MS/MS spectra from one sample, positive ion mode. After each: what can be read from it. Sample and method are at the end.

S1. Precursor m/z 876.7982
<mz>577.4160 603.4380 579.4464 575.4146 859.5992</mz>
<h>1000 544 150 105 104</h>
The ion is C55H106NO6+. This scan alone may not settle the call. Much of the strong signal is not assigned to this ion. It comes off at 28.3 min.

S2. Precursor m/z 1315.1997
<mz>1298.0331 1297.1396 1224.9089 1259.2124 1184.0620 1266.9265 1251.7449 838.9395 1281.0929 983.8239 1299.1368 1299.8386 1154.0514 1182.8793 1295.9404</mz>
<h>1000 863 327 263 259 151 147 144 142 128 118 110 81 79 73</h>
Tentative composition C90H156NO4+. This ion alone may not settle the call. Much of the strong signal is not assigned to this ion. It comes off at 28.3 min.

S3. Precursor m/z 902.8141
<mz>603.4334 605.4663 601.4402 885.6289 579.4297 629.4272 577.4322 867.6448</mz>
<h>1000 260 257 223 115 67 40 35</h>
The ion is C57H108NO6+. This scan alone may not settle the call. Much of the strong signal is not assigned to this ion. It comes off at 28.3 min.

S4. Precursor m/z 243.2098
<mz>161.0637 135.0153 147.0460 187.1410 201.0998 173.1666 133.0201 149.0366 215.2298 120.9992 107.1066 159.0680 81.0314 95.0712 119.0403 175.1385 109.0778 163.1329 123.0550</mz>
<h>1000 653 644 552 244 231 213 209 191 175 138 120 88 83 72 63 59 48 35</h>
The ion is C18H27+. This scan alone may not settle the call. Much of the strong signal is not assigned to this ion. It comes off at 28.4 min.

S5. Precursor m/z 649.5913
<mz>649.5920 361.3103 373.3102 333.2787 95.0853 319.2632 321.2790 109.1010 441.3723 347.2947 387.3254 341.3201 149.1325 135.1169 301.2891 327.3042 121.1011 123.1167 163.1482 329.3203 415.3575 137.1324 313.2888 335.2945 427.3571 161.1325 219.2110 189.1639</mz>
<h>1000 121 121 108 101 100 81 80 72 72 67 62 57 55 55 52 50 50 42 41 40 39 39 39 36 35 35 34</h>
<assignment>"precursor" "C24H41O2+" "C25H41O2+" "C22H37O2+" "C7H11+" "C21H35O2+" "C21H37O2+" "C8H13+" "C30H49O2+" "C23H39O2+" "C26H43O2+" "C25H41+" "C11H17+" "C10H15+" "C22H37+" "C24H39+" "C9H13+" "C9H15+" "C12H19+" "C24H41+" "C28H47O2+" "C10H17+" "C23H37+" "C22H39O2+" "C29H47O2+" "C12H17+" "C16H27+" "C14H21+"</assignment>
Tentatively the lipid CE 18:2 (C45H76O2, [M+H]+). It comes off at 28.4 min.

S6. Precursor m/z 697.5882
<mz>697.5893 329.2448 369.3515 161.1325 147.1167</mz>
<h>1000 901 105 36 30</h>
<assignment>"precursor" "C20H34NaO2+" "C27H45+" "" ""</assignment>
Likely formula C47H78O2 ([M+Na]+, ion C47H78NaO2+). Class: Steroids and steroid derivatives. It comes off at 28.4 min.

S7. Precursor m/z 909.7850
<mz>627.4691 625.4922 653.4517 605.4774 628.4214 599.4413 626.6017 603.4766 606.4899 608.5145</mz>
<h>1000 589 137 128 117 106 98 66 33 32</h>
The ion is C57H106NaO6+. This scan alone may not settle the call. Much of the strong signal is not assigned to this ion. It comes off at 28.5 min.

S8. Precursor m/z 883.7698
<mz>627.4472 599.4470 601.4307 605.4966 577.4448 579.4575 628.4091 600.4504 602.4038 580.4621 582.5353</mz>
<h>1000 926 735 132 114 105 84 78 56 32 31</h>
The ion is C55H104NaO6+. This scan alone may not settle the call. Much of the strong signal is not assigned to this ion. It comes off at 28.5 min.

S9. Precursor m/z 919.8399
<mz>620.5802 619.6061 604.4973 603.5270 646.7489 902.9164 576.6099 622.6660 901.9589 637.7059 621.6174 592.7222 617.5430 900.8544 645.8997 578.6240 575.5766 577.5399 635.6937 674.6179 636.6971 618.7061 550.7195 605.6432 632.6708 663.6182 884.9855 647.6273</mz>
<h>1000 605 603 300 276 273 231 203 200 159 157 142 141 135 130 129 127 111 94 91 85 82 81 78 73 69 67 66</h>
Tentative composition C57H111N2O6+. This ion alone may not settle the call. It comes off at 28.6 min.

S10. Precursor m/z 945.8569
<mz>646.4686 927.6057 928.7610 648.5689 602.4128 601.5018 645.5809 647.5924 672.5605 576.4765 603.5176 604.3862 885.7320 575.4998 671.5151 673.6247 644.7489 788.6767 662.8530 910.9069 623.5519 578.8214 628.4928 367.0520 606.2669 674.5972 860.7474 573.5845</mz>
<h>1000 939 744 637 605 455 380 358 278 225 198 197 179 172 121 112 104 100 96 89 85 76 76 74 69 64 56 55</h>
Tentative composition C59H113N2O6+. This ion alone may not settle the call. Much of the strong signal is not assigned to this ion. It comes off at 28.6 min.

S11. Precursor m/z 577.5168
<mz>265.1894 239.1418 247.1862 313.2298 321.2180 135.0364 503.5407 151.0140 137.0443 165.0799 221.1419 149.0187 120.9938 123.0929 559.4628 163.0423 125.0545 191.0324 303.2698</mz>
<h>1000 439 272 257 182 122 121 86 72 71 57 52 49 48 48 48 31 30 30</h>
The ion is C37H69O4+. This scan alone may not settle the call. Much of the strong signal is not assigned to this ion. It comes off at 28.6 min.

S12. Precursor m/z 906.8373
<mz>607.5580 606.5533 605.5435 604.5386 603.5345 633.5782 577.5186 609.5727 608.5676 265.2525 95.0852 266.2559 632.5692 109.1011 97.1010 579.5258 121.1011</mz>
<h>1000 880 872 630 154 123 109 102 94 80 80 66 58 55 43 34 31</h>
Tentative composition C57H110NO6+. The selected precursor is its M+2 isotope peak. It comes off at 28.6 min.

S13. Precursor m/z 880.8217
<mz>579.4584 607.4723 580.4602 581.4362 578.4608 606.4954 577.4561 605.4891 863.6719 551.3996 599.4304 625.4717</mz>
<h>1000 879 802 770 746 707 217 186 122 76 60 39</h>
Tentative composition C55H108NO6+. The selected precursor is its M+2 isotope peak. It comes off at 28.7 min.

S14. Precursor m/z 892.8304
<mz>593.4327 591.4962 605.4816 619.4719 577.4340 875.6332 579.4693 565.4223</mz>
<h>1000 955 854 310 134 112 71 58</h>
Tentative composition C56H110NO6+. This scan alone may not settle the call. Much of the strong signal is not assigned to this ion. It comes off at 28.7 min.

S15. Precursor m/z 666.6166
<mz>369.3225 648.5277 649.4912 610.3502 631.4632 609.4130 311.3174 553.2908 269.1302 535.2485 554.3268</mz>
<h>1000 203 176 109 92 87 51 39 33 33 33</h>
Tentative composition C45H80NO2+. This scan alone may not settle the call. Much of the strong signal is not assigned to this ion. It comes off at 28.8 min.

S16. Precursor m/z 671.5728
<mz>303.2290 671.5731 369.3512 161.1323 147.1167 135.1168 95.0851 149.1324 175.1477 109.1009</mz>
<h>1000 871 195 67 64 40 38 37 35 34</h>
<assignment>"C18H32NaO2+" "precursor" "C27H45+" "C12H17+" "C11H15+" "C10H15+" "" "" "" ""</assignment>
Tentatively the lipid CE 18:2 (C45H76O2, [M+Na]+). It comes off at 28.8 min.

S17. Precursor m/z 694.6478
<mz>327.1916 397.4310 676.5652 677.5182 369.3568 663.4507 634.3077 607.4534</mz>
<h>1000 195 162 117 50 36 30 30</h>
Tentative composition C47H84NO2+. Much of the strong signal is not assigned to this ion. It comes off at 28.9 min.

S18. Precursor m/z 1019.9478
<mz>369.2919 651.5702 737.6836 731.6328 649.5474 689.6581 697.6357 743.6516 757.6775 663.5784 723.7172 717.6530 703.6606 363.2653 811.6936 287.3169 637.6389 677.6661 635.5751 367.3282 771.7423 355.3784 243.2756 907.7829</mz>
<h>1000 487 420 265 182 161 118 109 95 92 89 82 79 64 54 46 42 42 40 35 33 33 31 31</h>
Tentative composition C72H123O2+. This scan alone may not settle the call. Much of the strong signal is not assigned to this ion. It comes off at 28.9 min.

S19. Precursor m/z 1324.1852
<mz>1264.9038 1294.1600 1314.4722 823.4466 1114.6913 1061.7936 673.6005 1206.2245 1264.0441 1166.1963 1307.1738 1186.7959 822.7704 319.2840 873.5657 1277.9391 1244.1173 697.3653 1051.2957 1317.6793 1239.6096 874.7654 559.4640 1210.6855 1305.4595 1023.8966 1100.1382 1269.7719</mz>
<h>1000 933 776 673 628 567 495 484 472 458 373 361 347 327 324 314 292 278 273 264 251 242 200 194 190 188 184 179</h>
Tentative composition C90H156NaO4+. This ion alone may not settle the call. It comes off at 28.9 min.

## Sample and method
Acquired on: LTQ Velos ETD
Run type: pooled QC
Method: LC-MS/MS lipidomics positive mode
Data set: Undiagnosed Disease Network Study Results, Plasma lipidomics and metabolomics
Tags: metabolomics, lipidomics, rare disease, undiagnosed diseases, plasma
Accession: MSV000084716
